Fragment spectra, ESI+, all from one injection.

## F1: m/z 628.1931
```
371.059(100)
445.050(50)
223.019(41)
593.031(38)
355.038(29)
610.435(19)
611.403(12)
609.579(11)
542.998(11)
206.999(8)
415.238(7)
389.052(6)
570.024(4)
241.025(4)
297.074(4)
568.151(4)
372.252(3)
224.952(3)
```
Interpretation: Likely siloxane background ion. A better scan would help confirm this. (p = 0.93). tR 10.1 min.

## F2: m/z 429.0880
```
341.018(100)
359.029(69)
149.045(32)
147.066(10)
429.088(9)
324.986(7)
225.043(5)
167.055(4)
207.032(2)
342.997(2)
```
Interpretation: Likely siloxane background ion. (p = 0.95). tR 10.2 min.

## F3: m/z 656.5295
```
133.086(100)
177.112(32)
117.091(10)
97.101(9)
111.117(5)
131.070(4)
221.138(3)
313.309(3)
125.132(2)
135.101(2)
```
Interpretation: Tentatively CCCCCCCCCCCCCCCCOCCOCCOCCOCCOCCOCCOCCOCCOCCO or a related isomer (C34H70O10, [M+NH4]+). Likely class: Organooxygen compounds. (p = 0.63). tR 10.2 min.
Peak assignments: 97.101 C7H13+ | 111.117 C8H15+ | 117.091 C6H13O2+ | 131.070 C6H11O3+
Candidates for C34H70O10 [M+NH4]+, with the chance of each: CCCCCCCCCCCCCCCCOCCOCCOCCOCCOCCOCCOCCOCCOCCO (0.63) | not listed (0.37)

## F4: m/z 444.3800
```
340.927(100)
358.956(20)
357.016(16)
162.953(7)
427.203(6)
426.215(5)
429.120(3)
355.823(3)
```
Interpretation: Likely siloxane background ion. A better scan would help confirm this. (p = 0.93). tR 10.2 min.

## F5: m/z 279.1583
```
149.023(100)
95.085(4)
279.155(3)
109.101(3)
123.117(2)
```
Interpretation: Tentatively Dibutyl phthalate, CCCCOC(=O)c1ccccc1C(=O)OCCCC or a related isomer (C16H22O4, [M+H]+). (p = 0.52). tR 10.4 min.
Peak assignments: 95.085 C7H11+ | 149.023 C8H5O3+ | 279.155 C16H23O4+ precursor
Candidates for C16H22O4 [M+H]+, with the chance of each: Dibutyl phthalate, CCCCOC(=O)c1ccccc1C(=O)OCCCC (0.52) | Diisobutyl phthalate, CC(C)COC(=O)c1ccccc1C(=O)OCC(C)C (0.07) | MEHP, CCCCC(CC)COC(=O)c1ccccc1C(=O)O (0.05) | not listed (0.36)

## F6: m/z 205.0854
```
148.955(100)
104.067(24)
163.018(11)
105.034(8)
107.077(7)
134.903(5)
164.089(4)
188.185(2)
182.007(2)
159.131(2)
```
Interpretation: Best ion formula, uncertain: C12H13O3+. A better scan would help confirm this. Some main peaks are unassigned, so the spectrum may be mixed. tR 10.5 min.

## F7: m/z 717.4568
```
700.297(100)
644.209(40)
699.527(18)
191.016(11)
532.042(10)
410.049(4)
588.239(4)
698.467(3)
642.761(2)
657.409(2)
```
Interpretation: Best ion formula, uncertain: C42H61N4O6+. A better scan would help confirm this. Some main peaks are unassigned, so the spectrum may be mixed. tR 10.5 min.

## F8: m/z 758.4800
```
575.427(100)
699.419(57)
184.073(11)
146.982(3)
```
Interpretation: Best ion formula, uncertain: C44H64N5O6+. This ion alone may not settle the call. (p = 0.61). tR 10.5 min.
Peak assignments: 575.427 C33H57N3O5+•

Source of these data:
Organism: Homo sapiens
MS platform: LTQ Velos ETD
Preparation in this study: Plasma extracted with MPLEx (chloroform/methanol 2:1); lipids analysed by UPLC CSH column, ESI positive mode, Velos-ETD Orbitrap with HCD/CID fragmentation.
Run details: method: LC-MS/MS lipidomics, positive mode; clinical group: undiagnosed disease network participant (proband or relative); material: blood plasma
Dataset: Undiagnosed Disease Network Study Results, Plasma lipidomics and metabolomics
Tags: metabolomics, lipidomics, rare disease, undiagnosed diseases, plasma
